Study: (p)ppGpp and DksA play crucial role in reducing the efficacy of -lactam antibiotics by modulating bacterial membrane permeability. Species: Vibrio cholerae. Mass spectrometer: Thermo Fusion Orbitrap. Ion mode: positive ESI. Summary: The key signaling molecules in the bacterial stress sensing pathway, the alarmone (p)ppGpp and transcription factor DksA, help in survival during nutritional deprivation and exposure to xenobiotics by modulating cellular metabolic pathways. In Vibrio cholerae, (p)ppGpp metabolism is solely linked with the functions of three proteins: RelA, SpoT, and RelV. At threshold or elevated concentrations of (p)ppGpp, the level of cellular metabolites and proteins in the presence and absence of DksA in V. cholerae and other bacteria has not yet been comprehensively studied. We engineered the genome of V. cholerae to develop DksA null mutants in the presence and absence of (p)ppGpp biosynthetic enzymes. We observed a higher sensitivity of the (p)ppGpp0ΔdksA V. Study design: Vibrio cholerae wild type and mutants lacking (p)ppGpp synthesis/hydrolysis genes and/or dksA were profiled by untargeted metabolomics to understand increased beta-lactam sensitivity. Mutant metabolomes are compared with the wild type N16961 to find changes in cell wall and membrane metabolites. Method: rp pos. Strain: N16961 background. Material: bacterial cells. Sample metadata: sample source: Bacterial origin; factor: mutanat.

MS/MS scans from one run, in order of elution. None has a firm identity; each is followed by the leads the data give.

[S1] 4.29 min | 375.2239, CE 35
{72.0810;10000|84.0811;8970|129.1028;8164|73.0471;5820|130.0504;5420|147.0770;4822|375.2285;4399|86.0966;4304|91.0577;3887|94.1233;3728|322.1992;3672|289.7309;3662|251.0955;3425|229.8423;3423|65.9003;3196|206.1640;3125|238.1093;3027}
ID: Ion formula probably C16H31N4O6+. This spectrum alone may not be enough to confirm it.

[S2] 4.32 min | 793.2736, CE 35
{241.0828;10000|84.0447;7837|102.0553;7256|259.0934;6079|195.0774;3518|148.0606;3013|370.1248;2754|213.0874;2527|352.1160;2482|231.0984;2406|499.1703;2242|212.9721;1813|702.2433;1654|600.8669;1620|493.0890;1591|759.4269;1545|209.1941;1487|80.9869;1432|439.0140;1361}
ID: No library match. Formula: undetermined. Fragments with one fitting formula: 102.0553 C4H8NO2+, 84.0447 C4H6NO+. Often a marker: 84.0447 (glutamate or glutamine fragment); isomers are possible.

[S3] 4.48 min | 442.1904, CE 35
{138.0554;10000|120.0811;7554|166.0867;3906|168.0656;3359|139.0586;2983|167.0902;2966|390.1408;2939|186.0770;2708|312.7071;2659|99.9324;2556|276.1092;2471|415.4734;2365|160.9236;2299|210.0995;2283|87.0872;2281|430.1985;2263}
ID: C20H29N2O9+; most likely C20H28N2O9 as [M+H]+. No structure assigned. The selected precursor is its M+1 isotope peak.

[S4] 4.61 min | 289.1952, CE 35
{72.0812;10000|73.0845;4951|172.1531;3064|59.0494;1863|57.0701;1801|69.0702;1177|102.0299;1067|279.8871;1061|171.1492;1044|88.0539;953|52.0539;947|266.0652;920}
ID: C13H26N3O4+; most likely C13H25N3O4 as [M+H]+. No structure assigned. The selected precursor is its M+1 isotope peak.

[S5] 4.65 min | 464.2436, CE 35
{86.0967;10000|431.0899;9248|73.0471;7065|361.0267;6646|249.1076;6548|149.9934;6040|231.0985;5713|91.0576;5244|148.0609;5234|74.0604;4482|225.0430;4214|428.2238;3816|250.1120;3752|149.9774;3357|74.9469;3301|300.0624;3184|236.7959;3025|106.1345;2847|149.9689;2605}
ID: Ion formula C19H35N4O9+; adduct and structure open. The selected precursor is its M+1 isotope peak.

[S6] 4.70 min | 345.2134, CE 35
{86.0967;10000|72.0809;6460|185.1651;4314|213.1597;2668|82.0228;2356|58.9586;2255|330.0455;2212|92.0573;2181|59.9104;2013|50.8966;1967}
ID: Ion formula probably C15H29N4O5+. This spectrum alone may not be enough to confirm it.

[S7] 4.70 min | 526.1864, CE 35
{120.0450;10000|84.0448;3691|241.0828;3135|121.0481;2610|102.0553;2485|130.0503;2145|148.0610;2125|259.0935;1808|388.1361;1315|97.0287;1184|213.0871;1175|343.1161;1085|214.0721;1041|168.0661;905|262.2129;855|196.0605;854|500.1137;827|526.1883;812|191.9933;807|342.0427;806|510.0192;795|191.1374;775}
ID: [M+H]+ of C22H28N4O11; best candidate, uncertain: Nc1ccc(C(=O)NC(CCC(=O)NC(CCC(=O)NC(CCC(=O)O)C(=O)O)C(=O)O)C(=O)O)cc1. The selected precursor is its M+1 isotope peak.

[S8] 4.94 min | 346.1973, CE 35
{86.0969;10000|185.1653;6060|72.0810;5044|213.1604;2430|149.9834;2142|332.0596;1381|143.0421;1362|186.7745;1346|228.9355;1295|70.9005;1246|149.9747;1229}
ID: Tentatively Leu-Asp-Val, CC(C)CC(N)C(=O)NC(CC(=O)O)C(=O)NC(C(=O)O)C(C)C or a related isomer (C15H27N3O6, [M+H]+).

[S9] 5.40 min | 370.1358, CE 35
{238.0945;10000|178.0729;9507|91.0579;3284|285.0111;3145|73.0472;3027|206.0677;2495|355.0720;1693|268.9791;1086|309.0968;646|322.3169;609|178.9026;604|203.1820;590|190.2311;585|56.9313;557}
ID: Assigned ions: 238.0945 C9H12N5O3+, 178.0729 C7H8N5O+. Ion formula probably C14H20N5O7+.
Chance of each structure for C14H19N5O7 [M+H]+: N2-(1-Methoxycarbonylethyl)guanosine, COC(=O)C(C)Nc1nc2c(ncn2C2OC(CO)C(O)C2O)c(=O)[nH]1, p=10%; something else, p=90%

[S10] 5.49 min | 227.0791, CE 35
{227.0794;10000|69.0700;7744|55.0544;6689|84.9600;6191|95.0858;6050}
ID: [M+Na]+ of C11H12N2O2, probably Tryptophan, NC(Cc1c[nH]c2ccccc12)C(=O)O. This ion alone may not settle the call.

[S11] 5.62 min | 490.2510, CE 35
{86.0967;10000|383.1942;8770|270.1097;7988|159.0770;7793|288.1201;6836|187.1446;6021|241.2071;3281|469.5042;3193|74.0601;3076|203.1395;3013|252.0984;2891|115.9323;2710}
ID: Fragments: 383.1942 C17H27N4O6+, 86.0967 C5H12N+. Ion formula probably C20H36N5O9+.
Chance of each structure for C20H35N5O9 [M+H]+: CC(C)CC(NC(=O)C(CCC(=O)O)NC(=O)CNC(=O)C(N)C(C)O)C(=O)NC(C)C(=O)O (in silico), p=5%; CCC(C)C(NC(=O)C(C)NC(=O)C(CC(=O)O)NC(=O)C(N)C(C)O)C(=O)NC(C)C(=O)O (in silico), p=4%; CCC(C)C(NC(=O)C(C)NC(=O)C(CC(=O)O)NC(=O)C(C)NC(=O)C(N)C(C)O)C(=O)O (in silico), p=3%; something else, p=88%

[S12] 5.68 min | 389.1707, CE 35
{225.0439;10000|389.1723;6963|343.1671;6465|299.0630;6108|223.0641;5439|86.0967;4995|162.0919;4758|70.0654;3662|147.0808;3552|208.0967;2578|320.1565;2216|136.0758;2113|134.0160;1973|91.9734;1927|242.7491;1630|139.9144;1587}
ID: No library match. Formula: undetermined. Precursor loses CH2O2 to 343.1671. Fragments with one fitting formula: 86.0967 C5H12N+, 70.0654 C4H8N+. Often a marker: 86.0967 (leucine or isoleucine immonium), 70.0654 (proline immonium); isomers are possible.

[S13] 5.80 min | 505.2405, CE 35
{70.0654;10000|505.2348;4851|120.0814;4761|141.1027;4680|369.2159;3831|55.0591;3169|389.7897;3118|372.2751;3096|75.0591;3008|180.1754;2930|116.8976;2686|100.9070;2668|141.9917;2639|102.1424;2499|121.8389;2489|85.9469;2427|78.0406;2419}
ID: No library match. Ranked ion formulas (unconfirmed): C23H41N2O6S2+ (50% of fragment height). Fragments with one fitting formula: 141.1027 C7H13N2O+, 120.0814 C8H10N+, 70.0654 C4H8N+. Often a marker: 120.0814 (phenylalanine immonium), 70.0654 (proline immonium); isomers are possible.

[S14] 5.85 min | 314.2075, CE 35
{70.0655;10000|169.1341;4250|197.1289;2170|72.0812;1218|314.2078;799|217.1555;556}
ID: [M+H]+ of C15H27N3O4; probably Pro-Val-Val, CC(C)C(NC(=O)C(NC(=O)C1CCCN1)C(C)C)C(=O)O or a near isomer. Likely class: Polypeptides.
Chance of each structure for C15H27N3O4 [M+H]+: Pro-Val-Val, CC(C)C(NC(=O)C(NC(=O)C1CCCN1)C(C)C)C(=O)O, p=75%; something else, p=25%

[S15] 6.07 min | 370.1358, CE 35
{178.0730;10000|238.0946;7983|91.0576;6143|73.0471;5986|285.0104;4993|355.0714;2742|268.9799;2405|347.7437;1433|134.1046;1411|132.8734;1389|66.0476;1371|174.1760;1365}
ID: Assigned ions: 238.0946 C9H12N5O3+, 178.0730 C7H8N5O+. Ion formula probably C14H20N5O7+. Some main peaks are unassigned, so the spectrum may be mixed.

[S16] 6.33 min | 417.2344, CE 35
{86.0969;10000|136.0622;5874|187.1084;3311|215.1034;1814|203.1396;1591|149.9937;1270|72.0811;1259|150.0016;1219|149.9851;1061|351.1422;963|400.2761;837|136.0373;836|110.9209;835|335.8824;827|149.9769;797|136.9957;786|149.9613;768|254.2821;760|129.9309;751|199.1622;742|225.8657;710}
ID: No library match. Formula: undetermined. Fragments with one fitting formula: 136.0622 C5H6N5+, 86.0969 C5H12N+, 72.0811 C4H10N+. Often a marker: 136.0622 (protonated adenine), 86.0969 (leucine or isoleucine immonium); isomers are possible.

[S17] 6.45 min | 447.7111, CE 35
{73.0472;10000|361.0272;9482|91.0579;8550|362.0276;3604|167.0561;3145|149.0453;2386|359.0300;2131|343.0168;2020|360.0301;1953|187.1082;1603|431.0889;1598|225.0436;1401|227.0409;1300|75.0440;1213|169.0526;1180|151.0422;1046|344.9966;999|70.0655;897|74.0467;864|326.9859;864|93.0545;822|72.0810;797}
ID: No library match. Formula: undetermined. Fragments with one fitting formula: 149.0453 C5H9O5+, 93.0545 C3H9O3+, 75.0440 C3H7O2+, 72.0810 C4H10N+, 70.0655 C4H8N+. The spectrum may be mixed.

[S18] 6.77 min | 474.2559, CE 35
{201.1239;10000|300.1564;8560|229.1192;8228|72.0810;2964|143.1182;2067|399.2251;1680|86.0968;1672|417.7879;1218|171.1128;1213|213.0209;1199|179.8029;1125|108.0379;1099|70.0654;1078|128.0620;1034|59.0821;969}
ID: Ion formula probably C20H36N5O8+.

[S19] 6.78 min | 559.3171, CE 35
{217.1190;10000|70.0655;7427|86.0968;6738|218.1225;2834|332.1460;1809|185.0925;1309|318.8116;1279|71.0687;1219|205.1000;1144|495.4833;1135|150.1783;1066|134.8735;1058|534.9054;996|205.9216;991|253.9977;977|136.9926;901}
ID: C25H44N5O9+; most likely C25H43N5O9 as [M+H]+. No structure assigned. The selected precursor is its M+1 isotope peak.

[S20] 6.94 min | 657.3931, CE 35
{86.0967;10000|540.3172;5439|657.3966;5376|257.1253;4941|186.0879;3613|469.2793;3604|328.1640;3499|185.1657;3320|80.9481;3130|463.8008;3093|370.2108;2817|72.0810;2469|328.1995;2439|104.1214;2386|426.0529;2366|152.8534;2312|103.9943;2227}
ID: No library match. Formula: undetermined. Fragments with one fitting formula: 86.0967 C5H12N+, 72.0810 C4H10N+. Often a marker: 86.0967 (leucine or isoleucine immonium); isomers are possible.

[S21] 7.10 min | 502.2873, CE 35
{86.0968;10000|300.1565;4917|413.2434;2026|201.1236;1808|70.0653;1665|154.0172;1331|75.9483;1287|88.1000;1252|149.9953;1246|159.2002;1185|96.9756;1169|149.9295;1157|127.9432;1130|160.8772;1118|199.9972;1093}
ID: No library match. Formula: undetermined. Fragments with one fitting formula: 86.0968 C5H12N+, 70.0653 C4H8N+. Often a marker: 86.0968 (leucine or isoleucine immonium), 70.0653 (proline immonium); isomers are possible.

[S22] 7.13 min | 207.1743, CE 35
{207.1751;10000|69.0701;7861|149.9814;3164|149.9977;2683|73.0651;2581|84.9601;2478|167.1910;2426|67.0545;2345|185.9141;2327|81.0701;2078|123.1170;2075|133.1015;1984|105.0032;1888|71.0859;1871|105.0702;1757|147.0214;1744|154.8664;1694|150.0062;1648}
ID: Ion formula probably C14H23O+.
